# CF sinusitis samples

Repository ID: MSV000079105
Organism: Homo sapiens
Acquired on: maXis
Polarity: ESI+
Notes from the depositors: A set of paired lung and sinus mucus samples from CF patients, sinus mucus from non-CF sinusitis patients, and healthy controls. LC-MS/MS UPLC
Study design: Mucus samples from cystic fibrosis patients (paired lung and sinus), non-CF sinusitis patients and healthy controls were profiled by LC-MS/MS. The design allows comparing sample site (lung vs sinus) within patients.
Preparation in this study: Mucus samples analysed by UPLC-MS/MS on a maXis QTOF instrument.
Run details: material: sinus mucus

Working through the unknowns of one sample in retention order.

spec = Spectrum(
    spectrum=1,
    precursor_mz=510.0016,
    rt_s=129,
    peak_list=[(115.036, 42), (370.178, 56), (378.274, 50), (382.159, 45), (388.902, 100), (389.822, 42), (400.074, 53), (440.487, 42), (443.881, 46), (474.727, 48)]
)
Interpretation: Reads as inorganic or metal-containing ion.

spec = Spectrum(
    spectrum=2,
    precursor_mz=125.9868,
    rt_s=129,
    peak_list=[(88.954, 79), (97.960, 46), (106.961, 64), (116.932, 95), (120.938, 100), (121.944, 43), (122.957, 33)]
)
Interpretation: Reads as inorganic or metal-containing ion.

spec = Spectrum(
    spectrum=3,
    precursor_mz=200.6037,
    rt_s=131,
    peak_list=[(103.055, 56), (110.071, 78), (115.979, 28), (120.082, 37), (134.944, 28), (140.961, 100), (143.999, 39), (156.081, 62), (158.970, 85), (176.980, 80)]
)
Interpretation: Reads as inorganic or metal-containing ion.

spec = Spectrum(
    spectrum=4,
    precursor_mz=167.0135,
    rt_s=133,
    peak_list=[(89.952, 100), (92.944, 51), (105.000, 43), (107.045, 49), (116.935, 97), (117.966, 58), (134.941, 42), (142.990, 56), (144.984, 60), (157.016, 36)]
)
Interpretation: Reads as inorganic or metal-containing ion.

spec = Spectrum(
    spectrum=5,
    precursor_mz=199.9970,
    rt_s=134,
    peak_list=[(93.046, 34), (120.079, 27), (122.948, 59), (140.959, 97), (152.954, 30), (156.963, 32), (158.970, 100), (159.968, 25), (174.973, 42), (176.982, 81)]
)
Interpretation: Reads as inorganic or metal-containing ion.

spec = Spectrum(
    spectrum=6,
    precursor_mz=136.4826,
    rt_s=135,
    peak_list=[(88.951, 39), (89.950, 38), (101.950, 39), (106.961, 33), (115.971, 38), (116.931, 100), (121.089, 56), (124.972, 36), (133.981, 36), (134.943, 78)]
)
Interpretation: Reads as inorganic or metal-containing ion.

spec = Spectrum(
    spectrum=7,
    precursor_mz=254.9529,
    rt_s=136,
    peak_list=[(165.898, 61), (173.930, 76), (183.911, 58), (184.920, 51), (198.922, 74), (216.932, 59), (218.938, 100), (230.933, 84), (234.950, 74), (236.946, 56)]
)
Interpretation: Reads as inorganic or metal-containing ion.

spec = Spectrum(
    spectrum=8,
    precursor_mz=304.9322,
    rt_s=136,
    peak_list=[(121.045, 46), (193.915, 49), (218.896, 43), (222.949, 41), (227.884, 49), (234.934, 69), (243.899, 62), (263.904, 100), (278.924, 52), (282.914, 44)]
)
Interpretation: Reads as inorganic or metal-containing ion.

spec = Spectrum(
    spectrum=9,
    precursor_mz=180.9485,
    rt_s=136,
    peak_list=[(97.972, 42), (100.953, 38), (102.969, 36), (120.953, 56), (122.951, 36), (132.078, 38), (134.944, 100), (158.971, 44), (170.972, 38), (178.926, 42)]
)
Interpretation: Reads as inorganic or metal-containing ion.

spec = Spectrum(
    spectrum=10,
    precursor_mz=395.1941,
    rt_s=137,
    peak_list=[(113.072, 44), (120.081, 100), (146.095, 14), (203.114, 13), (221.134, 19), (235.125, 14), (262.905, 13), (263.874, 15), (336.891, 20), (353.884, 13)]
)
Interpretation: Unknown.

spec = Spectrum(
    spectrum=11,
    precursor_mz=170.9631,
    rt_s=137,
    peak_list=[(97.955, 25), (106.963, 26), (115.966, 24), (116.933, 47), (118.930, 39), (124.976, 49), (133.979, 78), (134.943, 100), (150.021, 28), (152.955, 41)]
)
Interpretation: Reads as inorganic or metal-containing ion.

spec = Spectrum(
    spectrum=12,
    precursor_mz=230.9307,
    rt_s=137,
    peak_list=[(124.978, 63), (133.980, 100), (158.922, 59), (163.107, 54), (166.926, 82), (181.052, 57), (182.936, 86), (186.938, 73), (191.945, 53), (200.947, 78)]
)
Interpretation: Reads as inorganic or metal-containing ion.

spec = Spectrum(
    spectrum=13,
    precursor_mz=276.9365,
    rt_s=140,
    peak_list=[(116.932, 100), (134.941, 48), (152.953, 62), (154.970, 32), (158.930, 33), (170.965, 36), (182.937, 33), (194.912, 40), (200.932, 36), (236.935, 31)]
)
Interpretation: Reads as inorganic or metal-containing ion.

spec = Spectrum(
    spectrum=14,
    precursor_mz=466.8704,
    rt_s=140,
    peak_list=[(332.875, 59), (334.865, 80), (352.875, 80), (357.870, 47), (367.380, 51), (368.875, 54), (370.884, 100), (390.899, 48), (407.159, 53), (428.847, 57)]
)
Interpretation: Reads as inorganic or metal-containing ion.

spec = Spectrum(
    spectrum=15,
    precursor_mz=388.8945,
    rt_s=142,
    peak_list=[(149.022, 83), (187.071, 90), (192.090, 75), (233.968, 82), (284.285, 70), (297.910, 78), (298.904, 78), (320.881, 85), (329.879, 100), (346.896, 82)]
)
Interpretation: Reads as inorganic or metal-containing ion.

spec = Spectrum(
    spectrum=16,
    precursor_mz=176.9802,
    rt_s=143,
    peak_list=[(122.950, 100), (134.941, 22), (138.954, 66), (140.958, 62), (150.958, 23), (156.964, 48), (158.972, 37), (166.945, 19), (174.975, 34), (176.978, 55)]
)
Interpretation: Reads as inorganic or metal-containing ion.

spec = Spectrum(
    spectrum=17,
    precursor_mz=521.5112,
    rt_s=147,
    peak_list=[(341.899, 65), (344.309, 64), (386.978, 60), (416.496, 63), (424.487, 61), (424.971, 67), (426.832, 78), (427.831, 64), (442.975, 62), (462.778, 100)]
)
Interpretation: Reads as inorganic or metal-containing ion.

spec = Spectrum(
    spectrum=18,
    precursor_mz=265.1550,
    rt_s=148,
    peak_list=[(103.056, 12, "C8H7+"), (120.082, 100, "C8H10N+"), (159.093, 9, "C10H11N2+"), (182.942, 10), (198.934, 12), (212.925, 15), (218.942, 14), (231.962, 10), (250.936, 10), (254.952, 10)]
)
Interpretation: Tentative composition C14H21N2O3+. This scan alone may not settle the call.

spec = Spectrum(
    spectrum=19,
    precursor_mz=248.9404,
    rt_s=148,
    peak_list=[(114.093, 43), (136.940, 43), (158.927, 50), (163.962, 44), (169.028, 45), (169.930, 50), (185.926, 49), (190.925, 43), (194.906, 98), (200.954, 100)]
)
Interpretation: Reads as inorganic or metal-containing ion.

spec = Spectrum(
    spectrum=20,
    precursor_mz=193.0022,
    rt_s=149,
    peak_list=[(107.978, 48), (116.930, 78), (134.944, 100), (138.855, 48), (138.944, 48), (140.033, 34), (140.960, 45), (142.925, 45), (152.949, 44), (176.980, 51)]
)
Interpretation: Reads as inorganic or metal-containing ion.

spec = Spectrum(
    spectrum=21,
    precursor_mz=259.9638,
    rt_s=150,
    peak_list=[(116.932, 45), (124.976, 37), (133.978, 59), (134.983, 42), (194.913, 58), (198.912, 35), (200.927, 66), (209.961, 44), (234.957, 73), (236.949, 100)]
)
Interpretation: Reads as inorganic or metal-containing ion.

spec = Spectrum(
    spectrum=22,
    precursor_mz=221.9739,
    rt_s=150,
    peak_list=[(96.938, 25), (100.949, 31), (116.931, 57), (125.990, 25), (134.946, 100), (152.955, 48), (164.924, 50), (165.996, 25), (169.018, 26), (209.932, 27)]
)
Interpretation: Reads as inorganic or metal-containing ion.

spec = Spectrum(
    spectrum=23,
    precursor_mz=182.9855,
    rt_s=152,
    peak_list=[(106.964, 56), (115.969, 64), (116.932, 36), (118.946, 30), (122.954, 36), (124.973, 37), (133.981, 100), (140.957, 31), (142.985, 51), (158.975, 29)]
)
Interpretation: Reads as inorganic or metal-containing ion.

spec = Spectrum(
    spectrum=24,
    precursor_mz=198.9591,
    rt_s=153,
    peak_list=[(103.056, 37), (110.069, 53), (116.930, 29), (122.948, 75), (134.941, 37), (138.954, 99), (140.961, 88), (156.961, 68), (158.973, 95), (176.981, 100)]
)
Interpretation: Reads as inorganic or metal-containing ion.

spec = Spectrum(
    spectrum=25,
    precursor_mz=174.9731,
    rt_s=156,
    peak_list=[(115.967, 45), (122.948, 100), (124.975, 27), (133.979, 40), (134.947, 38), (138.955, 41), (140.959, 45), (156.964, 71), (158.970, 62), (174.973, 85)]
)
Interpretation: Reads as inorganic or metal-containing ion.

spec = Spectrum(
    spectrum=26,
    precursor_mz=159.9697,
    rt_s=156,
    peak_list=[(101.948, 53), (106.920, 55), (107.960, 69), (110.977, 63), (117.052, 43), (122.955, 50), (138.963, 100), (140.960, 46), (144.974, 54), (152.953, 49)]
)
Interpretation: Reads as inorganic or metal-containing ion.

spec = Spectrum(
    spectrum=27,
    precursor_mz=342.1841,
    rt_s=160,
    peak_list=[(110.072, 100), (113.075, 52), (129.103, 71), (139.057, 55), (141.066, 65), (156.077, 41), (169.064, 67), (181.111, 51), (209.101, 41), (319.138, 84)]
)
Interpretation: Tentative composition C19H24N3O3+. Much of the strong signal is not assigned to this ion.

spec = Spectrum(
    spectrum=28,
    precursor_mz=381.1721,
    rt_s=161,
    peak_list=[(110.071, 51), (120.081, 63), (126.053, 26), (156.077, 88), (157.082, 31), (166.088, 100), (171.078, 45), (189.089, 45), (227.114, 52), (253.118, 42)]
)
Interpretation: Not annotated.

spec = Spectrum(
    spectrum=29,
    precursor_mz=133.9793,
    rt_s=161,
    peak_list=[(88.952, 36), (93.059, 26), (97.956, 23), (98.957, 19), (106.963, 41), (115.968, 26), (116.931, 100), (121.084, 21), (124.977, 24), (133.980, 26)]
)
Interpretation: Reads as inorganic or metal-containing ion.

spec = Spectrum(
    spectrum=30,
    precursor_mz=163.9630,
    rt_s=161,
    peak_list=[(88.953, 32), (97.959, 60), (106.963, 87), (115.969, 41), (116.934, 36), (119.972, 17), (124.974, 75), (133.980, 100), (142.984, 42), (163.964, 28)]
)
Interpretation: Reads as inorganic or metal-containing ion.
